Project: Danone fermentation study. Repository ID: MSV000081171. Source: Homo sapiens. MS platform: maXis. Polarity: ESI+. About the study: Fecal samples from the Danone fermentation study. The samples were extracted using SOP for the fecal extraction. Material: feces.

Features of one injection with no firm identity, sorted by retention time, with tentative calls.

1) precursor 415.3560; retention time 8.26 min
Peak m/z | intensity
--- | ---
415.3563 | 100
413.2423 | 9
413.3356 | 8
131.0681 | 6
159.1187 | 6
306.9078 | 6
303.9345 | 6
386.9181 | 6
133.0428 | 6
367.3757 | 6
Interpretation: Best ion formula, uncertain: C28H47O2+. This scan alone may not settle the call.

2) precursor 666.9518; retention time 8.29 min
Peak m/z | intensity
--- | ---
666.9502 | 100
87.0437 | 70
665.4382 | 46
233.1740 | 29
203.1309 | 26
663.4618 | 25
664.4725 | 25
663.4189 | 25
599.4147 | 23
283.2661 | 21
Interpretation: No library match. No confident formula. Low-mass fragments fit 87.0437 C4H7O2+.

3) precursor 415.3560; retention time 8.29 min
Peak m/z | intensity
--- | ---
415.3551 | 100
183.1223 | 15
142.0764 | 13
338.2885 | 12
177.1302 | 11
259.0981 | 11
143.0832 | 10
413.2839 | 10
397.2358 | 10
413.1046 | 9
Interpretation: Best ion formula, uncertain: C28H47O2+. This scan alone may not settle the call.

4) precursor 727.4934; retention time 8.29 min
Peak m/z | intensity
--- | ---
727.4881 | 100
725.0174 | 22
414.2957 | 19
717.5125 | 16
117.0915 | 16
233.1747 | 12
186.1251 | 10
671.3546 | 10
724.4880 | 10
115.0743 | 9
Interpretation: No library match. No confident formula. Low-mass fragments fit 117.0915 C6H13O2+.

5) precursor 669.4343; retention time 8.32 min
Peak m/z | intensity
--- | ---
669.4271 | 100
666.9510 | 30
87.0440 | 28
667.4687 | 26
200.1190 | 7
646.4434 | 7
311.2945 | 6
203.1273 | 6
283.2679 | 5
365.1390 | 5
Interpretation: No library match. No confident formula. Low-mass fragments fit 87.0440 C4H7O2+.

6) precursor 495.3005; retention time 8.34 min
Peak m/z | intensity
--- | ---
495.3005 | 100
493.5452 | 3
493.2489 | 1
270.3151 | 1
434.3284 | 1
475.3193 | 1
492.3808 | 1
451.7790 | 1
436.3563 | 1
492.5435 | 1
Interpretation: The ion is C29H45NaO3P+. Another ion of the same compound would help confirm this.

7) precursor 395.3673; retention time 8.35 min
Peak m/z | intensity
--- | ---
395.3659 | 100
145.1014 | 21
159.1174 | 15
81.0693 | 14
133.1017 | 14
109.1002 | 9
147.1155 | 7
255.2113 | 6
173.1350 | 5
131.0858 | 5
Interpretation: Best ion formula, uncertain: C29H47+. Class: Steroids and steroid derivatives. (p = 0.88).
Chance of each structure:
  19% Ikshusterol, CCC(CCC(C)C1CCC2C3C(O)C=C4CC(O)CCC4(C)C3CCC12C)C(C)C as [M+H-2H2O]+
  4% Stigmast-4-ene-3,6-diol, CCC(CCC(C)C1CCC2C3CC(O)C4=CC(O)CCC4(C)C3CCC12C)C(C)C as [M+H-2H2O]+
  4% CCC(CCC(C)C1CCC2C3C=CC4=CC=CCC4(C)C3CCC12C)C(C)C as [M+H]+
  73% something else

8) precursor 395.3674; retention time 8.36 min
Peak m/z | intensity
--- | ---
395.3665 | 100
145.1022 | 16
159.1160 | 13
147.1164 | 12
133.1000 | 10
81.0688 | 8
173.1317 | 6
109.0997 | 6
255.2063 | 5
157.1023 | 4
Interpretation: The ion is C29H47+. This scan alone may not settle the call. (p = 0.94).
Chance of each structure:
  11% Ikshusterol, CCC(CCC(C)C1CCC2C3C(O)C=C4CC(O)CCC4(C)C3CCC12C)C(C)C as [M+H-2H2O]+
  10% CC=C(CCC(C)C1CCC2C3CC=C4C=CCCC4(C)C3CCC12C)C(C)C as [M+H]+
  6% CCC(C=CC(C)C1CCC2C3CC=C4C=CCCC4(C)C3CCC12C)C(C)C as [M+H]+
  4% Stigmast-4-ene-3,6-diol, CCC(CCC(C)C1CCC2C3CC(O)C4=CC(O)CCC4(C)C3CCC12C)C(C)C as [M+H-2H2O]+
  69% something else

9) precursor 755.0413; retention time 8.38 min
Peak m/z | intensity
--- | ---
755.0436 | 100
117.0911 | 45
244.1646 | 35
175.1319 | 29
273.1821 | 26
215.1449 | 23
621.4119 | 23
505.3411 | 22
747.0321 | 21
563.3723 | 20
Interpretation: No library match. No confident formula. Low-mass fragments fit 117.0911 C6H13O2+.

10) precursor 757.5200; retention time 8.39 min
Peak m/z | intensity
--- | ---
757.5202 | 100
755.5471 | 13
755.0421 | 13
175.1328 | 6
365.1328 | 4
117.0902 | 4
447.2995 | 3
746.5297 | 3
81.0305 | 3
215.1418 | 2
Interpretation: Best ion formula, uncertain: C41H75NO9P+. The selected precursor is its M+1 isotope peak.

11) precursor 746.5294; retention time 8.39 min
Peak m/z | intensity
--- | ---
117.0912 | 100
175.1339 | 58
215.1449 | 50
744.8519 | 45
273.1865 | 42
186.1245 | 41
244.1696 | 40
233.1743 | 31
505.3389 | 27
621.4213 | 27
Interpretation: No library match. No confident formula. Low-mass fragments fit 117.0912 C6H13O2+.

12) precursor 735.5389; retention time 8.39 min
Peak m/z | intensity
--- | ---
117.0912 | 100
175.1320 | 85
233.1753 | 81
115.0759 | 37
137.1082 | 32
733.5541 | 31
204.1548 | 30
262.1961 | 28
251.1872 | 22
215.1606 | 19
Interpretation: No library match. No confident formula. Low-mass fragments fit 117.0912 C6H13O2+.

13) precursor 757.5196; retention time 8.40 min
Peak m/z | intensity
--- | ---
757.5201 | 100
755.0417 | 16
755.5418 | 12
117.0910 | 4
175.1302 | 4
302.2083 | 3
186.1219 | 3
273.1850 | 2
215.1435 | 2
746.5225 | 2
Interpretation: Best ion formula, uncertain: C41H75NO9P+. The selected precursor is its M+1 isotope peak.

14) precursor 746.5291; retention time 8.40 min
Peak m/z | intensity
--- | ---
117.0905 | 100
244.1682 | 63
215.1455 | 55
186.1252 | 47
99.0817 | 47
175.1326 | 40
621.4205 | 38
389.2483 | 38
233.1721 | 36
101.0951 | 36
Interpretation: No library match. No confident formula.

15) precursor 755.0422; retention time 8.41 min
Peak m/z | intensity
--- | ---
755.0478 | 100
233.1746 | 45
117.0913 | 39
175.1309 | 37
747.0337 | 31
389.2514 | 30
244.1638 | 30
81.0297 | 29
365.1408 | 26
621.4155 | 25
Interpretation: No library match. No confident formula. Low-mass fragments fit 117.0913 C6H13O2+.

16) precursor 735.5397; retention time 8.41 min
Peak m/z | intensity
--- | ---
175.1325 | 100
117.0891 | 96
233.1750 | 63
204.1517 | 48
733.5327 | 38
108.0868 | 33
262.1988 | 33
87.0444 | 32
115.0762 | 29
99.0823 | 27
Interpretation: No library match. No confident formula. Low-mass fragments fit 87.0444 C4H7O2+.

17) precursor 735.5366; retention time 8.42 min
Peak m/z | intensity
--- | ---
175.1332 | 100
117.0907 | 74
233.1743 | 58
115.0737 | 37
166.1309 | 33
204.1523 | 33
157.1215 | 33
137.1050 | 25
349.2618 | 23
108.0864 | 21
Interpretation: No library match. No confident formula. Low-mass fragments fit 117.0907 C6H13O2+.

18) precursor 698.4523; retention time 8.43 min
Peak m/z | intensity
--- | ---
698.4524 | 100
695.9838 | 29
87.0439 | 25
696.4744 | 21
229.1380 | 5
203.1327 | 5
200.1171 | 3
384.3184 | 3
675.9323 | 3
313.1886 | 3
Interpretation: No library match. No confident formula. Low-mass fragments fit 87.0439 C4H7O2+.

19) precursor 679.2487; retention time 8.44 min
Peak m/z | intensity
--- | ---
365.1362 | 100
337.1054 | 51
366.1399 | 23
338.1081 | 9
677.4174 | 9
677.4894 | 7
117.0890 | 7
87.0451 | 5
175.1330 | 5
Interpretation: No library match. Candidate ion formulas, none certain: C27H43N4O14S+ (67% of fragment height); C35H39N2O12+ (59% of fragment height).

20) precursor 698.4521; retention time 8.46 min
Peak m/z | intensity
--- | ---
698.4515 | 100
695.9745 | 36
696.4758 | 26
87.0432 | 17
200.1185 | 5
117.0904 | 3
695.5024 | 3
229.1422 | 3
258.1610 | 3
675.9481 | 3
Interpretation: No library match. No confident formula. Low-mass fragments fit 87.0432 C4H7O2+.

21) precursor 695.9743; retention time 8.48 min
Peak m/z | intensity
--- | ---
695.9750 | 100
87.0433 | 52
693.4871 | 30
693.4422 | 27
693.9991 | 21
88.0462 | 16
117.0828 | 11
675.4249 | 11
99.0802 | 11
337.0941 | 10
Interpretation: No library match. No confident formula. Low-mass fragments fit 99.0802 C6H11O+, 87.0433 C4H7O2+.

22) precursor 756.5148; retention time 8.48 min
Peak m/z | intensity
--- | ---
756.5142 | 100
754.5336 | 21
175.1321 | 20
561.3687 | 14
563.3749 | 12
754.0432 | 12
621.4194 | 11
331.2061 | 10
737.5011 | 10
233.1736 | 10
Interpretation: Best ion formula, uncertain: C41H75NO9P+. This scan alone may not settle the call.

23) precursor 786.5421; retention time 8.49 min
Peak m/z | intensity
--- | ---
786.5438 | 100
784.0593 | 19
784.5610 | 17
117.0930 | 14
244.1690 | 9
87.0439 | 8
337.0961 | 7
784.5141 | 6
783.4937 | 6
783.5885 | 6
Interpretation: Best ion formula, uncertain: C46H77NO7P+. This scan alone may not settle the call.

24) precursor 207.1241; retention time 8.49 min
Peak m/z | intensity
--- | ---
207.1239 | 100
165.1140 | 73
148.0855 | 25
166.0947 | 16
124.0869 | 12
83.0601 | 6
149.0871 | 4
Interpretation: Likely formula C10H14N4O ([M+H]+, ion C10H15N4O+). This scan alone may not settle the call. (p = 0.89)

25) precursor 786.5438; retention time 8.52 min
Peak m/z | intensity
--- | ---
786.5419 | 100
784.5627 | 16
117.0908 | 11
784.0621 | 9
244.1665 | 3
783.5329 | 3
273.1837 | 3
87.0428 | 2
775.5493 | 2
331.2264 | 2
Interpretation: Best ion formula, uncertain: C46H77NO7P+. This scan alone may not settle the call.

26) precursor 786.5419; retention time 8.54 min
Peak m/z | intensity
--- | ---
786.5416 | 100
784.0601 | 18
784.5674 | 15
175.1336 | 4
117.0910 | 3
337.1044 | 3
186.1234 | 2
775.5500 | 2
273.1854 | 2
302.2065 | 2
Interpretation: Best ion formula, uncertain: C46H77NO7P+. This scan alone may not settle the call.

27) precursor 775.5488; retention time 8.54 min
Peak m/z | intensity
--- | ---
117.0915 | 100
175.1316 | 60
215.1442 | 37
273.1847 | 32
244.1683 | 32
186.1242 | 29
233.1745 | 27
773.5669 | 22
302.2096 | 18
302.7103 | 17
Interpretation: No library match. No confident formula. Low-mass fragments fit 117.0915 C6H13O2+.

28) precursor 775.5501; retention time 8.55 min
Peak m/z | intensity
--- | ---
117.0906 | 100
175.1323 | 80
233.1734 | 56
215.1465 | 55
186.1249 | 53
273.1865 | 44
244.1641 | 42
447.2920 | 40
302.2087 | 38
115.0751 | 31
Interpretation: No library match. No confident formula. Low-mass fragments fit 115.0751 C6H11O2+.

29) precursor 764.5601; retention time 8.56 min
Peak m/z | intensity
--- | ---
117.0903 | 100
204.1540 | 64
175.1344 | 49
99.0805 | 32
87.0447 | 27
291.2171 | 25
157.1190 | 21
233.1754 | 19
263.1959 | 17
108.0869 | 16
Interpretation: Best ion formula, uncertain: C44H79NO7P+. This scan alone may not settle the call.

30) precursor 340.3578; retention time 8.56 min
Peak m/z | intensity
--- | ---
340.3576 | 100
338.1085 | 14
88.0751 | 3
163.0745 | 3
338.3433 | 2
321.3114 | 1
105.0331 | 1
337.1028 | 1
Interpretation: Best ion formula, uncertain: C22H46NO+.

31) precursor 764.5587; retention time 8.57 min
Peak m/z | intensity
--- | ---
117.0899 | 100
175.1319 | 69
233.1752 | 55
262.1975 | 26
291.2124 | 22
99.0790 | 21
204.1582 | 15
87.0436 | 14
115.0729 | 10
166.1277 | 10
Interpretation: A weak lead: PC O-36:6, C44H78NO7P, [M+H]+. This scan alone may not settle the call. (p = 0.69)

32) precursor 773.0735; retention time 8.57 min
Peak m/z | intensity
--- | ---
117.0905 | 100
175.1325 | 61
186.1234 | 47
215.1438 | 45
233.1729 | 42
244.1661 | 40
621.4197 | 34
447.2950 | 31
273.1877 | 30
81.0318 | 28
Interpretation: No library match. No confident formula.

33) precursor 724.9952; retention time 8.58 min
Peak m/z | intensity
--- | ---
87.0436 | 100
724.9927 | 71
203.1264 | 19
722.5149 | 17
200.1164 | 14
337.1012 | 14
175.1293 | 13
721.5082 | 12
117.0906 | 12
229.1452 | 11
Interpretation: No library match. No confident formula. Low-mass fragments fit 117.0906 C6H13O2+, 87.0436 C4H7O2+.

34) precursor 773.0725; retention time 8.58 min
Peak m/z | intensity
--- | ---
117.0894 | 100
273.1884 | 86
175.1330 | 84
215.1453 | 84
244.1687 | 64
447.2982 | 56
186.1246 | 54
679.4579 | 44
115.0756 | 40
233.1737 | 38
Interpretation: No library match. No confident formula. Low-mass fragments fit 115.0756 C6H11O2+.
